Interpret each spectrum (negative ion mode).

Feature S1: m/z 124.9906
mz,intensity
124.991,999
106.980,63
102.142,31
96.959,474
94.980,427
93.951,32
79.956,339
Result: Likely inorganic or metal-containing ion. Elutes at 13.1 min. Collision energy 30.

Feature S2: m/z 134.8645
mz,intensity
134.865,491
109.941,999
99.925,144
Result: Likely inorganic or metal-containing ion. The spectrum may be mixed. Elutes at 13.1 min. Collision energy 30.

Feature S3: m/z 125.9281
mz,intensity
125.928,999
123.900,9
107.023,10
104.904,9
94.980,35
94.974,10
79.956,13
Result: Likely inorganic or metal-containing ion. Elutes at 13.1 min. Collision energy 30.

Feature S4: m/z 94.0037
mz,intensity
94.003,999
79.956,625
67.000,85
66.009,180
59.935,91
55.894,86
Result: Likely inorganic or metal-containing ion. A better scan would help confirm this. Elutes at 13.1 min. Collision energy 30.

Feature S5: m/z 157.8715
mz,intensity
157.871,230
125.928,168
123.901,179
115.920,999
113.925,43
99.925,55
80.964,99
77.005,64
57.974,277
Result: Likely inorganic or metal-containing ion. The spectrum may be mixed. Elutes at 13.2 min. Collision energy 30.

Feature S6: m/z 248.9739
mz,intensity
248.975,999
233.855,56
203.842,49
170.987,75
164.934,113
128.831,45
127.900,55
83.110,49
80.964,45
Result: Likely inorganic or metal-containing ion. Elutes at 13.2 min. Collision energy 30.

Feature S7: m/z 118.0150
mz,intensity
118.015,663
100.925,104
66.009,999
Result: Ion formula C3H4NO4-; adduct and structure open. A better scan would help confirm this. Elutes at 13.1 min. Collision energy 30.

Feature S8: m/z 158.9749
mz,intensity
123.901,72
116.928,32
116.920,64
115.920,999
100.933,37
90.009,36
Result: Likely inorganic or metal-containing ion. The spectrum may be mixed. Elutes at 13.2 min. Collision energy 30.

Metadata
Sample origin: Homo sapiens
Instrument: Thermo Q Exactive Orbitrap
Time: 24 h
Method: negative mode, reversed phase
Strain: T24 bladder cancer cell line
Material: cultured cells
Run details: sample source: T24 cells; chromatography: Reversed phase; Acquity UPLC HSS T3 (150 x 2.1mm,1.8um)
Project: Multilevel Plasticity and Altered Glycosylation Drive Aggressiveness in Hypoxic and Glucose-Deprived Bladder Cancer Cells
